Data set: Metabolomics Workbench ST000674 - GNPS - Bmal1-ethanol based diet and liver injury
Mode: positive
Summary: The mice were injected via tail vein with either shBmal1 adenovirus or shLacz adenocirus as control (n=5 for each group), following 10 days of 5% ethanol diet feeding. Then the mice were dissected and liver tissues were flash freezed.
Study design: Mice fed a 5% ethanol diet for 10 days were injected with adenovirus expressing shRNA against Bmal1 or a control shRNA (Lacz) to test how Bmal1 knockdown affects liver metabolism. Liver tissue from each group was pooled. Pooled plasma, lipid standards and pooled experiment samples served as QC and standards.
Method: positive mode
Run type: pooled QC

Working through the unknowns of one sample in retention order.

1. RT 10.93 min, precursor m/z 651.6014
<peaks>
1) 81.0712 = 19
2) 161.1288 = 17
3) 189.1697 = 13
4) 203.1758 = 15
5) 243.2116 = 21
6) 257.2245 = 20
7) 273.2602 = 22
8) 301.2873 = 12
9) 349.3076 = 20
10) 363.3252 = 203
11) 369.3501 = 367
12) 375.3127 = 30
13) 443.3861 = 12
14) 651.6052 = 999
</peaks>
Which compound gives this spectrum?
Assigned ions: 369.3501 C27H45+, 363.3252 C24H43O2+, 243.2116 C18H27+. A weak lead: CE 18:1, C45H78O2, [M+H]+.

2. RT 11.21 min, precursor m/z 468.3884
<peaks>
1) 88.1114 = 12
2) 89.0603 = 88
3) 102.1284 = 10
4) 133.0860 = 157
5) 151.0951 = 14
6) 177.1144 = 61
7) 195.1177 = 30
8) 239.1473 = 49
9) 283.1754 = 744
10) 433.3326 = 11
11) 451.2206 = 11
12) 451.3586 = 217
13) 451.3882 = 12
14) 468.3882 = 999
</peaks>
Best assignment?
Tentatively Hexaethylene glycol monododecyl ether, CCCCCCCCCCCCOCCOCCOCCOCCOCCOCCO or a related isomer (C24H50O7, [M+NH4]+).
Structure candidates for C24H50O7 [M+NH4]+, most likely first: 27% Hexaethylene glycol monododecyl ether, CCCCCCCCCCCCOCCOCCOCCOCCOCCOCCO | 4% CCCCCCCCCCC(C)OCCOCCOCCOCCOCCOCCO (in silico) | 3% CCCCCCCC(CCCC)OCCOCCOCCOCCOCCOCCO | 66% something else

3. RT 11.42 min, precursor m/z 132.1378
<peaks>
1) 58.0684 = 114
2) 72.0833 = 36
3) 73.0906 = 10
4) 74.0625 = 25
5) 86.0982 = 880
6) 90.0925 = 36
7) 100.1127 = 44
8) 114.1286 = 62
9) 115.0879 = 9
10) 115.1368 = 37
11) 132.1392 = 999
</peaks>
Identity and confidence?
Best ion formula, uncertain: C7H18NO+. This spectrum alone may not be enough to confirm it.

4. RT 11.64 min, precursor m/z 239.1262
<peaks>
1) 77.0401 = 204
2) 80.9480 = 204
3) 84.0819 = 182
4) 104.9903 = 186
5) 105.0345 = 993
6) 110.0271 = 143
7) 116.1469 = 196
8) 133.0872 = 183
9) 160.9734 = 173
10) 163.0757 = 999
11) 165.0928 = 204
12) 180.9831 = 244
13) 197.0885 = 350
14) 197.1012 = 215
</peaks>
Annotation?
Low-mass fragments fit 84.0819 C5H10N+.

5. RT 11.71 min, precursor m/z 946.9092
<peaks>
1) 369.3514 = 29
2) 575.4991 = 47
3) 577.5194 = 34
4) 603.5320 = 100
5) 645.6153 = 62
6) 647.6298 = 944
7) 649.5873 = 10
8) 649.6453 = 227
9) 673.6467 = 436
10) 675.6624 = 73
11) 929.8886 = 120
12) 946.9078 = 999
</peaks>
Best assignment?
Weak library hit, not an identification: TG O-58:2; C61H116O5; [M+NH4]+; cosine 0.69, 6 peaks. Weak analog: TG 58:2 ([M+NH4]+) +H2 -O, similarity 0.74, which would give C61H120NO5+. Losses from the precursor: NH3 to 929.8886.

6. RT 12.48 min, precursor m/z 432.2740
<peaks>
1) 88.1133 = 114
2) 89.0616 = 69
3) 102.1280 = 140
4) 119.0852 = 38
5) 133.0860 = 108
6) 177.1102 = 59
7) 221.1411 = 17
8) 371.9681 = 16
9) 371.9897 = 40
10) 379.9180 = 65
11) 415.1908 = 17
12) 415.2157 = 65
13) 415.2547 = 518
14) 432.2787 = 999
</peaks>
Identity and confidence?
Low-mass fragments fit 119.0852 C9H11+, 102.1280 C6H16N+.

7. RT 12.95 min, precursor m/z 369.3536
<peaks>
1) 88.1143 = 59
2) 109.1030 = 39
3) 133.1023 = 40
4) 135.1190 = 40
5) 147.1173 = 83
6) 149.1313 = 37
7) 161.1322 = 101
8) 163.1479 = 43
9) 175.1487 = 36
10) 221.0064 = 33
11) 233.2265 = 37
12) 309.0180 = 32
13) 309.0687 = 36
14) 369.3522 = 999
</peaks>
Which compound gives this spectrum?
Low-mass fragments fit 163.1479 C12H19+, 161.1322 C12H17+, 147.1173 C11H15+, 133.1023 C10H13+.

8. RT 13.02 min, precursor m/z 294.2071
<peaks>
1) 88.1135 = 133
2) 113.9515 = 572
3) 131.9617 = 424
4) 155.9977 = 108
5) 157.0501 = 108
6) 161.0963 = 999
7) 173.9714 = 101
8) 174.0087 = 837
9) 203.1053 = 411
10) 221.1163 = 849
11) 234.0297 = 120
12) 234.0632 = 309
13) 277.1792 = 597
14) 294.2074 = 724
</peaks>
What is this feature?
No confident match or formula.

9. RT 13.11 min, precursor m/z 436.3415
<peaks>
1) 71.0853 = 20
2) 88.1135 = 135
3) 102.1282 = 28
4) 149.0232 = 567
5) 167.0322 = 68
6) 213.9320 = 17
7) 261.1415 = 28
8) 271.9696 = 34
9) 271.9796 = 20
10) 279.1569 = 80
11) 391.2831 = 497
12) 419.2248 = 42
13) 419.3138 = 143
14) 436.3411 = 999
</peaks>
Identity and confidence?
Best ion formula, uncertain: C26H46NO4+. This spectrum alone may not be enough to confirm it.

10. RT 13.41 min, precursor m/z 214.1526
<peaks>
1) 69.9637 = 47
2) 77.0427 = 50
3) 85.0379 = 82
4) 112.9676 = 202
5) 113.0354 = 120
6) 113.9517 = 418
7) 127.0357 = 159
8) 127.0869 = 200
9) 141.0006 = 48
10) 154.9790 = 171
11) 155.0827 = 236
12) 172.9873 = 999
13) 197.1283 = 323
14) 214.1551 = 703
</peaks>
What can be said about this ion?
Best ion formula, uncertain: C10H20N3O2+. This spectrum alone may not be enough to confirm it. Some main peaks are unassigned, so the spectrum may be mixed.

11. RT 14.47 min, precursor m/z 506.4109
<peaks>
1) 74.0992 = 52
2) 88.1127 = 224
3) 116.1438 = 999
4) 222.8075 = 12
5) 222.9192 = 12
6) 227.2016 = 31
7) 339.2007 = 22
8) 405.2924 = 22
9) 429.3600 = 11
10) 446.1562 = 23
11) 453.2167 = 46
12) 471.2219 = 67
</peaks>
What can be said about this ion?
Ranked ion formulas (unconfirmed): C31H57NO2P+ (score 0.08, explains 61%). Low-mass fragments fit 116.1438 C7H18N+, 88.1127 C5H14N+.

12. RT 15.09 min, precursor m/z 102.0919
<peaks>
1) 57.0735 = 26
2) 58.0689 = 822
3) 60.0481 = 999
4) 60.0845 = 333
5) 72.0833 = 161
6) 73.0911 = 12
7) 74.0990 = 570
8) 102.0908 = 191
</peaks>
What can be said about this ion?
Best ion formula, uncertain: C5H12NO+.

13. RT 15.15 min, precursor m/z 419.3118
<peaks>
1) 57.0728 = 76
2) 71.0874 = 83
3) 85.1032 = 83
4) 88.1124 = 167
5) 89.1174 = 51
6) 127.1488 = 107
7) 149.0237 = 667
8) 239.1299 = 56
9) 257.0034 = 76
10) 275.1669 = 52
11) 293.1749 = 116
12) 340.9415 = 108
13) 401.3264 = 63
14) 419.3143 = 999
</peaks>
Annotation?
Best ion formula, uncertain: C26H43O4+. Likely class: Benzene and substituted derivatives.
Structure candidates for C26H42O4 [M+H]+, most likely first: 28% Diisononyl phthalate, CC(C)CCCCCCOC(=O)c1ccccc1C(=O)OCCCCCCC(C)C | 72% something else

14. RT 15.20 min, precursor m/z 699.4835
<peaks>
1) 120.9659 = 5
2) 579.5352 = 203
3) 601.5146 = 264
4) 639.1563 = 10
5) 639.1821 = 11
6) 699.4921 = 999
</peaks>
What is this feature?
Ranked ion formulas (unconfirmed): C39H73O6P2+ (score 0.09, explains 78%).

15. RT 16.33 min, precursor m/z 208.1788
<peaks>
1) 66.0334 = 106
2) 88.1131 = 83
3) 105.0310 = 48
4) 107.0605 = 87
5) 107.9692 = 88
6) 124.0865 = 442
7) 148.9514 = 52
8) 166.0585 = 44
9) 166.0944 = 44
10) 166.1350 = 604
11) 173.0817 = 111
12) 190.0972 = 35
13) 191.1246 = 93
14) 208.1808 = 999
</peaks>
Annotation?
Fragment formulas: 166.1350 C9H16N3+, 124.0865 C6H10N3+, 107.0605 C6H7N2+, 88.1131 C5H14N+, 66.0334 C4H4N+. C12H22N3+; most likely C12H21N3 as [M+H]+. No structure assigned.

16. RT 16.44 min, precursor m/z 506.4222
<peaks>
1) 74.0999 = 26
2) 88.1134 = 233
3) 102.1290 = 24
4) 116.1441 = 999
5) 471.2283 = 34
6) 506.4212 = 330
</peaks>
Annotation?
Ranked ion formulas (unconfirmed): C31H56NO4+ (score 0.16, explains 50%). Low-mass fragments fit 116.1441 C7H18N+.

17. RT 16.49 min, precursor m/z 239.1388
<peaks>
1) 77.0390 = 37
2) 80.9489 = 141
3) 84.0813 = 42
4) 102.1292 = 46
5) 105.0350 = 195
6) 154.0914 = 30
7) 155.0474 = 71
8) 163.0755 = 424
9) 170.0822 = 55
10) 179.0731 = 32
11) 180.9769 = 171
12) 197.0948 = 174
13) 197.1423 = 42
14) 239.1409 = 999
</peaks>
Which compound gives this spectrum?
Low-mass fragments fit 84.0813 C5H10N+, 77.0390 C6H5+.

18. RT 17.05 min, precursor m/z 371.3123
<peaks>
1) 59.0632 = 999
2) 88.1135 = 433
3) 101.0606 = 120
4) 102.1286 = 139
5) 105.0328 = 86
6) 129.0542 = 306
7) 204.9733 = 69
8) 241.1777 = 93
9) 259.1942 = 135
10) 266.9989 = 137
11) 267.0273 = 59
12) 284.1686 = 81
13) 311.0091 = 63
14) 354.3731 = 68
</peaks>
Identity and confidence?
Low-mass fragments fit 102.1286 C6H16N+, 101.0606 C5H9O2+.

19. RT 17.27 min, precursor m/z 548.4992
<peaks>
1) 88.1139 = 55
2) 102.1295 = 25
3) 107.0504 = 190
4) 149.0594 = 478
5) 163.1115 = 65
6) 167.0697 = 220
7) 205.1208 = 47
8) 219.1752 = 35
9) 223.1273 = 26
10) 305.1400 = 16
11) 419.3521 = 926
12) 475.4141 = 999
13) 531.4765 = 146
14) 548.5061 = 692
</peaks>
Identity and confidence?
Main product ions: 475.4141 C31H55O3+, 419.3521 C27H47O3+, 149.0594 C9H9O2+. [M+NH4]+ of C35H62O3; probably Irganox 1076, CCCCCCCCCCCCCCCCCCOC(=O)CCc1cc(C(C)(C)C)c(O)c(C(C)(C)C)c1 or a near isomer.
Structure candidates for C35H62O3 [M+NH4]+, most likely first: 39% Irganox 1076, CCCCCCCCCCCCCCCCCCOC(=O)CCc1cc(C(C)(C)C)c(O)c(C(C)(C)C)c1 | 3% octadecyl 3-(2,3-ditert-butyl-4-hydroxyphenyl)propanoate, CCCCCCCCCCCCCCCCCCOC(=O)CCc1ccc(O)c(C(C)(C)C)c1C(C)(C)C | 58% something else

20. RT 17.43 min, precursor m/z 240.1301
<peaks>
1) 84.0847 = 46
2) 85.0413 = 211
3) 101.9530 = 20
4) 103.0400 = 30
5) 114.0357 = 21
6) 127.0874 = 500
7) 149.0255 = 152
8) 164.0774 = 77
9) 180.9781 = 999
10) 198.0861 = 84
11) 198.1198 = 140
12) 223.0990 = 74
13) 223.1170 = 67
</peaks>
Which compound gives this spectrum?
Losses from the precursor: C2H2O to 198.1198.

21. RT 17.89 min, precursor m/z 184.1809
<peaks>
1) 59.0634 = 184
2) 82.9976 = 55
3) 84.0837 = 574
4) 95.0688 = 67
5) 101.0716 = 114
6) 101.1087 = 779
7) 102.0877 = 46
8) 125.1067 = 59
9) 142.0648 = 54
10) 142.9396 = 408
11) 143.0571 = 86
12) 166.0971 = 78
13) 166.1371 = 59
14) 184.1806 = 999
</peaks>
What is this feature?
Best ion formula, uncertain: C10H22N3+. Another ion of the same compound would help confirm this.

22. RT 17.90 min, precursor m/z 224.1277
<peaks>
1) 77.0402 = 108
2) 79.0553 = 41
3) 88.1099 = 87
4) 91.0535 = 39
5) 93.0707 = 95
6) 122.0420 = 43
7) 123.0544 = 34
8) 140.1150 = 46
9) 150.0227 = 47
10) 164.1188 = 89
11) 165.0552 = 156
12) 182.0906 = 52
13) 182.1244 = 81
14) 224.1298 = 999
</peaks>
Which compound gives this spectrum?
Fragment formulas: 165.0552 C9H9O3+, 93.0707 C7H9+, 91.0535 C7H7+, 79.0553 C6H7+. Best ion formula, uncertain: C12H18NO3+.

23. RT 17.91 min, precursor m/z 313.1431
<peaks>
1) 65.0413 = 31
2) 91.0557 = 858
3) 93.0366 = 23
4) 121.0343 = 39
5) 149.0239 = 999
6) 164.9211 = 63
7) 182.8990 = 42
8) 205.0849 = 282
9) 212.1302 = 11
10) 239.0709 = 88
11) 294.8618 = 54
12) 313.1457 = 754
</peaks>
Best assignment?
[M+H]+ of C19H20O4; probably Benzyl butyl phthalate, CCCCOC(=O)c1ccccc1C(=O)OCc1ccccc1 or a near isomer. This scan alone may not settle the call.
Structure candidates for C19H20O4 [M+H]+, most likely first: 79% Benzyl butyl phthalate, CCCCOC(=O)c1ccccc1C(=O)OCc1ccccc1 | 21% something else

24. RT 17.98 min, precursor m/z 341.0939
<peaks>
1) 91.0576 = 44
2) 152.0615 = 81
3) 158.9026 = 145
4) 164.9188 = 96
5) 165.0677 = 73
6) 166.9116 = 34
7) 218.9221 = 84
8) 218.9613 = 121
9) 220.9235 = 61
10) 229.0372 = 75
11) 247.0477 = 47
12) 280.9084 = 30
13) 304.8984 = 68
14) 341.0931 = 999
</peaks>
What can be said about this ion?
Best ion formula, uncertain: C19H18O4P+.

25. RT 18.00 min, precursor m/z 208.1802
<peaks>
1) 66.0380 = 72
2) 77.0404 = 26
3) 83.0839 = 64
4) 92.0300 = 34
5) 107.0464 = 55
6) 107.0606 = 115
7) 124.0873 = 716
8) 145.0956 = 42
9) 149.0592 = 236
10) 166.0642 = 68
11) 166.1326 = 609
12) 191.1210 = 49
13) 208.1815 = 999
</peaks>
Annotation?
Best ion formula, uncertain: C12H22N3+. This spectrum alone may not be enough to confirm it.

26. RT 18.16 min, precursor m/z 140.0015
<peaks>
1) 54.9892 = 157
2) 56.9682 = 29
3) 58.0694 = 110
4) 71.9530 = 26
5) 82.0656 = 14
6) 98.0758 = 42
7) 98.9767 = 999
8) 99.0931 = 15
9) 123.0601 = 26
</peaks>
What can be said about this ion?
Reads as inorganic or metal-containing ion.

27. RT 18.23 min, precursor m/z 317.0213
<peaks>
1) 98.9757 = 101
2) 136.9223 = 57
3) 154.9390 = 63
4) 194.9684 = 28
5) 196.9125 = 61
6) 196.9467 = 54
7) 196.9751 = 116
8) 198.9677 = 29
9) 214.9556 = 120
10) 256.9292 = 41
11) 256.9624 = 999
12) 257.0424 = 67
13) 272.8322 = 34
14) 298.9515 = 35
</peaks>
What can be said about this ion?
Reads as inorganic or metal-containing ion.

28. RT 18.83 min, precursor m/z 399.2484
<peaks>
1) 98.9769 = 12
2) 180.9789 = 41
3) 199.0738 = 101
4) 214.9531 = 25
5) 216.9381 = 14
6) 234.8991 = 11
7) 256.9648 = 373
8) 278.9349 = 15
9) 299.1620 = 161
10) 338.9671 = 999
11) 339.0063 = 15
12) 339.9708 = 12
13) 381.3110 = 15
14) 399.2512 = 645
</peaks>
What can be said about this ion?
Main product ions: 299.1620 C12H28O6P+, 199.0738 C6H16O5P+. Best ion formula, uncertain: C18H40O7P+. Some main peaks are unassigned, so the spectrum may be mixed.

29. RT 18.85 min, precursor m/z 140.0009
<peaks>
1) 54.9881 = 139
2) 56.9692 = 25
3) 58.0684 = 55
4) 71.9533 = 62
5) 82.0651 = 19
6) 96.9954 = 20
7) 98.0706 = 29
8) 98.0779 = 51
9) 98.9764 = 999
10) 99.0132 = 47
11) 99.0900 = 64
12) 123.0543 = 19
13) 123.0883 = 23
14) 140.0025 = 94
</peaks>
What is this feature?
Reads as inorganic or metal-containing ion.
